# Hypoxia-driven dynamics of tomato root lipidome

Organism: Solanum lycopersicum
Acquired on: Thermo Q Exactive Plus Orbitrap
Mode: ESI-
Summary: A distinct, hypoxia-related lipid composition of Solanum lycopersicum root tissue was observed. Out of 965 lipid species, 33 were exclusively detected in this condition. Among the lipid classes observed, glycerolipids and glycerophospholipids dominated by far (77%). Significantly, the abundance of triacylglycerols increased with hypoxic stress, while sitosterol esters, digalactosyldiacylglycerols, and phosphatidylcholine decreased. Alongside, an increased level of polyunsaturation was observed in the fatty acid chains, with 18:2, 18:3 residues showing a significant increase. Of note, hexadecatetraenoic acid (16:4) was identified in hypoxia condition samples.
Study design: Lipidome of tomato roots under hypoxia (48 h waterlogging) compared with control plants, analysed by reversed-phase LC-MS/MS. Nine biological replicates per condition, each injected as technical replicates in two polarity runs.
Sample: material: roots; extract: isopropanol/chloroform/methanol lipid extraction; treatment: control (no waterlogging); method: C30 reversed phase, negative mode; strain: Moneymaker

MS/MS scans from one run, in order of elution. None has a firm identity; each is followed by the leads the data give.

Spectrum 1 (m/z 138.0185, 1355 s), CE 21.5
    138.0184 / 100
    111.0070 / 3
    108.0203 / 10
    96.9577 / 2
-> Reads as inorganic or metal-containing ion. A better scan would help confirm this.

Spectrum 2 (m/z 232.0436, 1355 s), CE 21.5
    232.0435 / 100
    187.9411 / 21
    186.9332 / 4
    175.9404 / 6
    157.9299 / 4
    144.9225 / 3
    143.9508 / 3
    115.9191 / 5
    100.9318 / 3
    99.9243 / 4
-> Reads as inorganic or metal-containing ion.

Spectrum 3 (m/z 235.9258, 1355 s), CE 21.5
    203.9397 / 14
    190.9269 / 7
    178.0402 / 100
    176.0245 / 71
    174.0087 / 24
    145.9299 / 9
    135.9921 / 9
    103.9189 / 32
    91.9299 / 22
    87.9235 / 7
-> Reads as inorganic or metal-containing ion. The spectrum may be mixed.

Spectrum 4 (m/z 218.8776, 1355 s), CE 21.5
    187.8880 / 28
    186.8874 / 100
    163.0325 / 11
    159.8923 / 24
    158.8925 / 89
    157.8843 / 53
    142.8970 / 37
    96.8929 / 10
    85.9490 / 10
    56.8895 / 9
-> Reads as inorganic or metal-containing ion.

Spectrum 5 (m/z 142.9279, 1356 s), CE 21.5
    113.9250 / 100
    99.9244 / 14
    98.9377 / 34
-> Reads as inorganic or metal-containing ion.

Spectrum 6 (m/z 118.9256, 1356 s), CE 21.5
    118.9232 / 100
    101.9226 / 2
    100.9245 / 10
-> Reads as inorganic or metal-containing ion. A better scan would help confirm this. The spectrum may be mixed.

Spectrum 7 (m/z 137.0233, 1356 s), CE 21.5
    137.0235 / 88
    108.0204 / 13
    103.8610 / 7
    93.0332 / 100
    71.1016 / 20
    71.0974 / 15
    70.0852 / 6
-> Precursor loses CO2 to 93.0332.

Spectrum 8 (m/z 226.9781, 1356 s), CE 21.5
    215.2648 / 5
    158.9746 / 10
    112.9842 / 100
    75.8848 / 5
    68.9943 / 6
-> Reads as inorganic or metal-containing ion. A better scan would help confirm this.

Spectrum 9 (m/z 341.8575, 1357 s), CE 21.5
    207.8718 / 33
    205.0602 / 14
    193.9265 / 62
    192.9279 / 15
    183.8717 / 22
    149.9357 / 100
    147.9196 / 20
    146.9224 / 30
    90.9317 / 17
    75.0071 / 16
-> Reads as inorganic or metal-containing ion.

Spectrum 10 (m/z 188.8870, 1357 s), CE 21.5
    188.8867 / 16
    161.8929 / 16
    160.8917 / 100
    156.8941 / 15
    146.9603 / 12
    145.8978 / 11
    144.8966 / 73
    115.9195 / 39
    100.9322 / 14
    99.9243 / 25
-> Reads as inorganic or metal-containing ion.

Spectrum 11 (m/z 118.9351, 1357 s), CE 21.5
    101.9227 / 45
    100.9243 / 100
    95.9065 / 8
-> Reads as inorganic or metal-containing ion. A better scan would help confirm this. The spectrum may be mixed.

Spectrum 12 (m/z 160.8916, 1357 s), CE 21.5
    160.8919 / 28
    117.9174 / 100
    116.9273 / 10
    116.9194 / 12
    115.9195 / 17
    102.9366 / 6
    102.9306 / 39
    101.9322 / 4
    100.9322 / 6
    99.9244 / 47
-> Reads as inorganic or metal-containing ion. The spectrum may be mixed.

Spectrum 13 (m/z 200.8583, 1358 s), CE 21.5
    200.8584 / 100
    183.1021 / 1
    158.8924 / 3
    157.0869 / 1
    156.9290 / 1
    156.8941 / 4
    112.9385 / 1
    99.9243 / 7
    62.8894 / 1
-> Reads as inorganic or metal-containing ion.

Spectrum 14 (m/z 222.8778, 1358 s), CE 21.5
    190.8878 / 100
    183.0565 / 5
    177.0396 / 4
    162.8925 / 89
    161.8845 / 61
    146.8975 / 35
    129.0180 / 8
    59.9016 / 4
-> Reads as inorganic or metal-containing ion.

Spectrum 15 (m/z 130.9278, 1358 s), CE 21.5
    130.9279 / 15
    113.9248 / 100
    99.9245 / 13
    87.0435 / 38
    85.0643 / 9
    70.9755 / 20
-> Reads as inorganic or metal-containing ion. The spectrum may be mixed.

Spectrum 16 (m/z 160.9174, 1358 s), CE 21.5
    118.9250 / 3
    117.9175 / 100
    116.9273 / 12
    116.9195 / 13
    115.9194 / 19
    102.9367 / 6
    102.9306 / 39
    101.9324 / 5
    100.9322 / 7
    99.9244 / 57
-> Reads as inorganic or metal-containing ion. The spectrum may be mixed.

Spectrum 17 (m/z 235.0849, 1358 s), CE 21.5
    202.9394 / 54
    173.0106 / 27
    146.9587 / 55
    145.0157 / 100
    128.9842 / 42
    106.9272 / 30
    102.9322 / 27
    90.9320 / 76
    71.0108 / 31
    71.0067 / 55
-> Reads as inorganic or metal-containing ion. A better scan would help confirm this.

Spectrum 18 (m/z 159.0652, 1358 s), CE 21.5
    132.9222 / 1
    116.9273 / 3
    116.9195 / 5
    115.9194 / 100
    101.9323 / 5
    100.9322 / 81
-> Reads as inorganic or metal-containing ion. The spectrum may be mixed.

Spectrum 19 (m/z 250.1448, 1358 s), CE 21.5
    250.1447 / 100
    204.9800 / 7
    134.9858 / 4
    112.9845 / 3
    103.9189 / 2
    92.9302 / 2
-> Reads as inorganic or metal-containing ion. A better scan would help confirm this.

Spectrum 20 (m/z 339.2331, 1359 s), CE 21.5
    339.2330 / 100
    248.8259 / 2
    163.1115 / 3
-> Likely 2,2`-Methylenebis(6-tert-butyl-p-cresol), Cc1cc(Cc2cc(C)cc(C(C)(C)C)c2O)c(O)c(C(C)(C)C)c1 (C23H32O2, [M-H]-).

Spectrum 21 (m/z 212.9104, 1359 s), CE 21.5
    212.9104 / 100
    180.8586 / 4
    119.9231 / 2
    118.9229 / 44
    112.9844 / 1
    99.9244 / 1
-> Reads as inorganic or metal-containing ion.

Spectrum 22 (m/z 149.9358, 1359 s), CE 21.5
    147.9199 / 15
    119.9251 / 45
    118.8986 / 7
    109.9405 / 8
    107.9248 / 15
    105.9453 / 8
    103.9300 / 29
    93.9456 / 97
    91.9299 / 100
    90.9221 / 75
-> Reads as inorganic or metal-containing ion.

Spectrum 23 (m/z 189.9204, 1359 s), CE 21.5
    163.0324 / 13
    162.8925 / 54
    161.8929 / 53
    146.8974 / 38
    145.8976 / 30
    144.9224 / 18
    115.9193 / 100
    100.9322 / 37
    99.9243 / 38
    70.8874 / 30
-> Reads as inorganic or metal-containing ion.

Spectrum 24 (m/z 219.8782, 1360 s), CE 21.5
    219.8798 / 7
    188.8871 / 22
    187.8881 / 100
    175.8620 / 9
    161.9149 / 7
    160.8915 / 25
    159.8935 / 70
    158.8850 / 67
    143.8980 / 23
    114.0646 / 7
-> Reads as inorganic or metal-containing ion.

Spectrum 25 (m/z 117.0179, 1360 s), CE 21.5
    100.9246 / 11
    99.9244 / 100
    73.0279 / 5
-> Reads as inorganic or metal-containing ion. A better scan would help confirm this. The spectrum may be mixed.

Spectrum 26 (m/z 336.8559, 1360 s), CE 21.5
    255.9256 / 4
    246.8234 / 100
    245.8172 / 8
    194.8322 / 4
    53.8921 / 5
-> Reads as inorganic or metal-containing ion.

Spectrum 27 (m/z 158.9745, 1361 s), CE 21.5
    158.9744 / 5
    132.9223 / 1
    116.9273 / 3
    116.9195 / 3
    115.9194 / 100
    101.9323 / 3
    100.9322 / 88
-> Reads as inorganic or metal-containing ion.

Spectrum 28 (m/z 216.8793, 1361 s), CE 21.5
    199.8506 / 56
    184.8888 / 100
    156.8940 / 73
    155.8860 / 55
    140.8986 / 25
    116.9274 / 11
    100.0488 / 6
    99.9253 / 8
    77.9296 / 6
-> Reads as inorganic or metal-containing ion.

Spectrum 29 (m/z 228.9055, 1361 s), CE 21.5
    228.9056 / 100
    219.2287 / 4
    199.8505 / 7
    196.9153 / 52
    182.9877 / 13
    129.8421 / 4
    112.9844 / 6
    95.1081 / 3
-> Reads as inorganic or metal-containing ion.

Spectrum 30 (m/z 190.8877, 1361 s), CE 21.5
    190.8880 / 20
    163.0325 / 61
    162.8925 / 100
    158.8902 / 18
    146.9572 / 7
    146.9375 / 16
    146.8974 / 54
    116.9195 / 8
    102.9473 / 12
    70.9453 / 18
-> Reads as inorganic or metal-containing ion. The spectrum may be mixed.

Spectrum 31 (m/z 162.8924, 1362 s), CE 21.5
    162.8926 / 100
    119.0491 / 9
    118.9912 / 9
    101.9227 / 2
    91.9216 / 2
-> Reads as inorganic or metal-containing ion. A better scan would help confirm this. The spectrum may be mixed.

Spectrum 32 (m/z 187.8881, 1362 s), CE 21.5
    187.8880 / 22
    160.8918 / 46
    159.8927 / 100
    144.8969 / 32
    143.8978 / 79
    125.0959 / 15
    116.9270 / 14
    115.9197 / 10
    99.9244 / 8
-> Reads as inorganic or metal-containing ion.

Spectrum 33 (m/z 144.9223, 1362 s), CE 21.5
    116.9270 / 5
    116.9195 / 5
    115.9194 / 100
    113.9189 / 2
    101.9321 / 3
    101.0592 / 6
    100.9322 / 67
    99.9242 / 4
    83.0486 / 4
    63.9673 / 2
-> Reads as inorganic or metal-containing ion.

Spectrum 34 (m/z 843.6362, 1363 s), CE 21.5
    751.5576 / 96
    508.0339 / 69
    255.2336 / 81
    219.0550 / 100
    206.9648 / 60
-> Best ion formula, uncertain: C51H87O9-. Some main peaks are unassigned, so the spectrum may be mixed.
